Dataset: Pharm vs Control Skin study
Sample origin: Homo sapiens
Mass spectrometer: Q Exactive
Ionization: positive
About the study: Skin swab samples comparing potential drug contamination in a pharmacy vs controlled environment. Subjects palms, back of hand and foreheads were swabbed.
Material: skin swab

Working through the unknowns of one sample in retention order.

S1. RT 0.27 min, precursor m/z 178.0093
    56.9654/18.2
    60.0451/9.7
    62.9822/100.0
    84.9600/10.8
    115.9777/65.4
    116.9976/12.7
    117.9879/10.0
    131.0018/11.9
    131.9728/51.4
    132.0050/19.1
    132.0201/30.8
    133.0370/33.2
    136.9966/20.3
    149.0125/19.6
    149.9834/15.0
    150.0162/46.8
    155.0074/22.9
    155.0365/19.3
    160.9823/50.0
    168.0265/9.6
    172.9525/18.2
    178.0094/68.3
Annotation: Losses from the precursor: NH3 to 160.9823, CH2O2 to 132.0050. No confident formula. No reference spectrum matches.

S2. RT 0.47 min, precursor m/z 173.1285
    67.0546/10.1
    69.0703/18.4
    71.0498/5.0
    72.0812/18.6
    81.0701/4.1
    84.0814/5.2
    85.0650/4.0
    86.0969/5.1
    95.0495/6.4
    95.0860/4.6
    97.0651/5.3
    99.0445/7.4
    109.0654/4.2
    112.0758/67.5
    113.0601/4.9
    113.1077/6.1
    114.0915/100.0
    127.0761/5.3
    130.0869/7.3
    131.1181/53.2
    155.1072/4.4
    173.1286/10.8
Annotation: C8H17N2O2+; most likely C8H16N2O2 as [M+H]+. No structure assigned. This scan alone may not settle the call. Estimated probability 0.74.
Peaks:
- 173.1286: C8H17N2O2+ (precursor)
- 131.1181: C6H15N2O+
- 130.0869: C6H12NO2+
- 127.0761: C7H11O2+
- 114.0915: C6H12NO+
- 113.1077: C6H13N2+
- 113.0601: C6H9O2+
- 112.0758: C6H10NO+
- 109.0654: C7H9O+
- 99.0445: C5H7O2+
- 97.0651: C6H9O+
- 95.0860: C7H11+
- 95.0495: C6H7O+
- 86.0969: C5H12N+
- 84.0814: C5H10N+
- 81.0701: C6H9+
- 72.0812: C4H10N+
- 71.0498: C4H7O+
- 69.0703: C5H9+
- 67.0546: C5H7+

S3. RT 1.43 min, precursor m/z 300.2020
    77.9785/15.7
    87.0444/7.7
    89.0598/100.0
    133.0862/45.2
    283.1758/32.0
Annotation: [M+NH4]+ of C12H26O7; a weak lead is Hexaethylene glycol, OCCOCCOCCOCCOCCOCCO or something close to it. Estimated probability 0.52.
Chance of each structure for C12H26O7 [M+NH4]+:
- Hexaethylene glycol, OCCOCCOCCOCCOCCOCCO (0.48)
- something else (0.52)
Peaks:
- 283.1758: C12H27O7+
- 133.0862: C6H13O3+
- 89.0598: C4H9O2+
- 87.0444: C4H7O2+

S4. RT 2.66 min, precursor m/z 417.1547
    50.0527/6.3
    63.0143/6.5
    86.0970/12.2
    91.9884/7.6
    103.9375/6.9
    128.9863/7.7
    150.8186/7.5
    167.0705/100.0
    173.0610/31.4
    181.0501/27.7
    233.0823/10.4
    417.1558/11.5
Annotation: Low-mass fragments fit 167.0705 C9H11O3+, 86.0970 C5H12N+. No confident formula. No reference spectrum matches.

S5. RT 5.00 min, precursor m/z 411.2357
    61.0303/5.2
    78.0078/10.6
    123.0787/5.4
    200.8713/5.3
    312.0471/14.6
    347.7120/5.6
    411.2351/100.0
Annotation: The ion is C20H36NaO7+. Another ion of the same compound would help confirm this.

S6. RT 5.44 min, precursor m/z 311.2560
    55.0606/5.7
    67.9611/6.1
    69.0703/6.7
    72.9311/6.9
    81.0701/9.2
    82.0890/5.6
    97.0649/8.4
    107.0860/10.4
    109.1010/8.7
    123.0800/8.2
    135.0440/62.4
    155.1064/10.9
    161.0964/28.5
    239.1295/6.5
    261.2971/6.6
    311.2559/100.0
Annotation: The ion is C17H36NaO3+. Another ion of the same compound would help confirm this.

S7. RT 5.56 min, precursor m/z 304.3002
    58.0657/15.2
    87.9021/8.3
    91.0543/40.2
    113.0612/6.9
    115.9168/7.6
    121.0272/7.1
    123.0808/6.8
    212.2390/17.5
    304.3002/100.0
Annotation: The ion is C21H38N+. This scan alone may not settle the call. Estimated probability 0.98.
Peaks:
- 304.3002: C21H38N+ (precursor)
- 91.0543: C7H7+
- 58.0657: C3H8N+

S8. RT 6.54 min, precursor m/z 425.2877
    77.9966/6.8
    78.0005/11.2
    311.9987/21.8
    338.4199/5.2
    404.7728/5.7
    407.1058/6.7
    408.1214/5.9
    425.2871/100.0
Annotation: Tentative composition C22H42NaO6+. Another ion of the same compound would help confirm this.
